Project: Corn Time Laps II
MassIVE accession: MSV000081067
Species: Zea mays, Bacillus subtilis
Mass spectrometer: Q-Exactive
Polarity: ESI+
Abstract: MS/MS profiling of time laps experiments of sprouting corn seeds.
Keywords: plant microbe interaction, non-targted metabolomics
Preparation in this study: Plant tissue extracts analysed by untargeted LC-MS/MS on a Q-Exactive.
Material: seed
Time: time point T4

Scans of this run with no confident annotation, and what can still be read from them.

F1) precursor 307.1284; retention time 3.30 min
Peak: 97.0650 / 5 = C6H9O+
Peak: 110.0600 / 4 = C6H8NO+
Peak: 115.0755 / 16 = C6H11O2+
Peak: 138.0550 / 8 = C7H8NO2+
Peak: 166.0500 / 84 = C8H8NO3+
Peak: 175.1237 / 6 = C11H15N2+
Peak: 193.0614 / 7 = C9H9N2O3+
Peak: 221.1287 / 17 = C12H17N2O2+ loss of C3H2O3
Peak: 263.1390 / 3
Peak: 307.1281 / 100 = precursor
Interpretation: Best ion formula, uncertain: C15H19N2O5+. This ion alone may not settle the call. (p = 0.72)

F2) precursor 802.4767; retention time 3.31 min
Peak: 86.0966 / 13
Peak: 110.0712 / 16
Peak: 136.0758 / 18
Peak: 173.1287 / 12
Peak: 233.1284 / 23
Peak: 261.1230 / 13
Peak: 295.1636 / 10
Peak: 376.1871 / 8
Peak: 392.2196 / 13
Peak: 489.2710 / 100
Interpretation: By mass alone: 136.0758 C8H10NO+, 110.0712 C5H8N3+, 86.0966 C5H12N+. Possible markers: 136.0758 (tyrosine immonium), 110.0712 (histidine immonium).

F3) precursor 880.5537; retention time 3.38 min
Peak: 86.0966 / 100 = C5H12N+
Peak: 183.1501 / 40 = C10H19N2O+
Peak: 185.0928 / 11 = C8H13N2O3+
Peak: 197.1285 / 19 = C10H17N2O2+
Peak: 211.1438 / 38 = C11H19N2O2+
Peak: 229.1550 / 50 = C11H21N2O3+
Peak: 242.1501 / 33 = C11H20N3O3+
Peak: 298.1754 / 32 = C14H24N3O4+
Peak: 316.1867 / 19
Peak: 526.3268 / 47
Interpretation: Best ion formula, uncertain: C42H74N9O11+. (p = 0.57)

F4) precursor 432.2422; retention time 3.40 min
Peak: 156.1385 / 22 = C9H18NO+
Peak: 240.1054 / 92 = C12H18NO2S+
Peak: 258.1158 / 43 = C12H20NO3S+
Peak: 286.1105 / 31 = C13H20NO4S+
Peak: 293.2106 / 66 = C18H29O3+
Peak: 304.1208 / 87 = C13H22NO5S+
Peak: 368.2266 / 22 = C20H34NO3S+ loss of CH2O2 + H2O
Peak: 396.2203 / 34 = C21H34NO4S+ loss of 2 H2O
Peak: 414.2309 / 84 = C21H36NO5S+ loss of H2O
Peak: 432.2415 / 100 = precursor
Interpretation: Likely formula C21H37NO6S ([M+H]+, ion C21H38NO6S+). (p = 0.86)

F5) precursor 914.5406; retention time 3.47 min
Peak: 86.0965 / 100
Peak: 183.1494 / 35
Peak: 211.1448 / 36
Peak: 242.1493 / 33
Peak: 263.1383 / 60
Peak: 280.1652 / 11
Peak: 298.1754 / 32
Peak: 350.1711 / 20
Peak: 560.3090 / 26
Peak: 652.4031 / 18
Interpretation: By mass alone: 86.0965 C5H12N+. Possible markers: 86.0965 (leucine or isoleucine immonium).

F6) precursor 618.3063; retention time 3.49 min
Peak: 76.0219 / 22 = C2H6NS+
Peak: 109.1014 / 26 = C8H13+
Peak: 139.1120 / 23 = C9H15O+
Peak: 162.0222 / 48 = C5H8NO3S+
Peak: 173.1173 / 37 = C9H17O3+
Peak: 179.0486 / 100
Peak: 275.2001 / 25 = C18H27O2+
Peak: 293.2110 / 72 = C18H29O3+
Peak: 308.0900 / 36 = C10H18N3O6S+
Peak: 471.2520 / 48 = C23H39N2O6S+
Interpretation: Best ion formula, uncertain: C28H48N3O10S+. This scan alone may not settle the call. (p = 0.76)

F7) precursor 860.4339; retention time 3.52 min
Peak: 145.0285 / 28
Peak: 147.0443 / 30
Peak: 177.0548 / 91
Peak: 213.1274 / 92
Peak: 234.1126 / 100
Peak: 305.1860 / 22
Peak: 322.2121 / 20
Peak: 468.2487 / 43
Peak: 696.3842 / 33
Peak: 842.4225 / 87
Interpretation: Losses from the precursor: H2O to 842.4225.

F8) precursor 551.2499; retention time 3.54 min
Peak: 86.0965 / 12 = C5H12N+
Peak: 97.0649 / 10 = C6H9O+
Peak: 165.1385 / 9 = C10H17N2+
Peak: 166.1228 / 42 = C10H16NO+
Peak: 193.1337 / 61 = C11H17N2O+
Peak: 194.1182 / 11 = C11H16NO2+
Peak: 215.1177 / 9 = C13H15N2O+
Peak: 358.2123 / 9 = C20H28N3O3+
Peak: 386.2074 / 17 = C21H28N3O4+
Peak: 551.2502 / 100 = precursor
Interpretation: Best ion formula, uncertain: C29H35N4O7+. (p = 0.51)

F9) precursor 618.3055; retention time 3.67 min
Peak: 76.0218 / 32 = C2H6NS+
Peak: 109.1014 / 25 = C8H13+
Peak: 139.1118 / 37 = C9H15O+
Peak: 151.1118 / 43 = C10H15O+
Peak: 162.0219 / 40 = C5H8NO3S+
Peak: 173.1171 / 47 = C9H17O3+
Peak: 179.0485 / 94
Peak: 233.0588 / 24
Peak: 293.2106 / 100 = C18H29O3+
Peak: 308.0907 / 57
Interpretation: Best ion formula, uncertain: C28H48N3O10S+. Class: Carboxylic acids and derivatives. (p = 0.76)

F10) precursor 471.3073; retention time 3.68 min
Peak: 84.0446 / 7 = C4H6NO+
Peak: 86.0967 / 7 = C5H12N+
Peak: 123.1167 / 16 = C9H15+
Peak: 145.0496 / 6 = C6H9O4+
Peak: 162.0765 / 10 = C6H12NO4+
Peak: 202.1073 / 28 = C9H16NO4+
Peak: 324.2178 / 16 = C18H30NO4+
Peak: 331.1878 / 8 = C15H27N2O6+
Peak: 371.2184 / 43 = C18H31N2O6+
Peak: 471.3075 / 100 = precursor
Interpretation: Best ion formula, uncertain: C24H43N2O7+. (p = 0.78)

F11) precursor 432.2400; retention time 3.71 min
Peak: 109.1013 / 29 = C8H13+
Peak: 139.1117 / 50 = C9H15O+
Peak: 151.1119 / 33 = C10H15O+
Peak: 173.1173 / 51 = C9H17O3+
Peak: 198.0376 / 19 = C12H8NS+
Peak: 202.1436 / 23 = C10H20NO3+
Peak: 224.0532 / 26 = C14H10NS+
Peak: 293.2108 / 100 = C18H29O3+
Peak: 400.2097 / 43
Peak: 432.2376 / 25 = precursor
Interpretation: Best ion formula, uncertain: C21H38NO6S+. This scan alone may not settle the call. (p = 0.59)

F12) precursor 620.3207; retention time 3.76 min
Peak: 76.0218 / 34 = C2H6NS+
Peak: 116.0166 / 21 = C4H6NOS+
Peak: 162.0221 / 74 = C5H8NO3S+
Peak: 179.0487 / 100
Peak: 277.2154 / 25 = C18H29O2+
Peak: 295.2257 / 52
Peak: 308.0902 / 24
Peak: 353.2135 / 28
Peak: 455.2559 / 25
Peak: 473.2663 / 41
Interpretation: Likely formula C28H49N3O10S ([M+H]+, ion C28H50N3O10S+). Class: Carboxylic acids and derivatives. (p = 0.84).
Structure candidates for C28H49N3O10S [M+H]+, most likely first: CCCCCC(O)C(CC(=O)CCCCCCCCC(=O)O)SCC(NC(=O)CCC(N)C(=O)O)C(=O)NCC(=O)O (in silico): 0.11; CCCCCCC(=O)CC(SCC(NC(=O)CCC(N)C(=O)O)C(=O)NCC(=O)O)C(O)CCCCCCCC(=O)O (in silico): 0.03; none of these: 0.86

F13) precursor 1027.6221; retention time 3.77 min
Peak: 86.0966 / 100 = C5H12N+
Peak: 183.1495 / 66 = C10H19N2O+
Peak: 211.1440 / 68 = C11H19N2O2+
Peak: 226.1200 / 7
Peak: 242.1501 / 13 = C11H20N3O3+
Peak: 298.1757 / 42 = C14H24N3O4+
Peak: 376.2195 / 9
Peak: 423.3007 / 7 = C27H39N2O2+
Peak: 539.3148 / 8
Peak: 673.3898 / 12
Interpretation: Best ion formula, uncertain: C51H83N10O12+. (p = 0.63)

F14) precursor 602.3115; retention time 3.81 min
Peak: 76.0219 / 31 = C2H6NS+
Peak: 125.0963 / 23 = C8H13O+
Peak: 162.0220 / 48 = C5H8NO3S+
Peak: 179.0486 / 100
Peak: 189.1133 / 19 = C9H17O4+
Peak: 233.0588 / 34
Peak: 277.2155 / 54 = C18H29O2+
Peak: 295.2263 / 42 = C18H31O3+
Peak: 308.0905 / 23
Peak: 527.2752 / 21
Interpretation: Likely formula C28H47N3O9S ([M+H]+, ion C28H48N3O9S+). Class: Carboxylic acids and derivatives. (p = 0.75).
Structure candidates for C28H47N3O9S [M+H]+, most likely first: CCCCCC(=O)CC(C=CCCCCCCCC(=O)O)SCC(NC(=O)CCC(N)C(=O)O)C(=O)NCC(=O)O (in silico): 0.06; CCCCCC=CC(CC(=O)CCCCCCCC(=O)O)SCC(NC(=O)CCC(N)C(=O)O)C(=O)NCC(=O)O (in silico): 0.06; none of these: 0.88

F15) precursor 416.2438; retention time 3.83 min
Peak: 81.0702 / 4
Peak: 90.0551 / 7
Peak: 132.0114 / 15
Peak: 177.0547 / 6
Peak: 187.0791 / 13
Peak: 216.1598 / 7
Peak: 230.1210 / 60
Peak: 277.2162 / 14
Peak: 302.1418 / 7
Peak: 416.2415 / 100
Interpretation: By mass alone: 90.0551 C3H8NO2+, 81.0702 C6H9+.
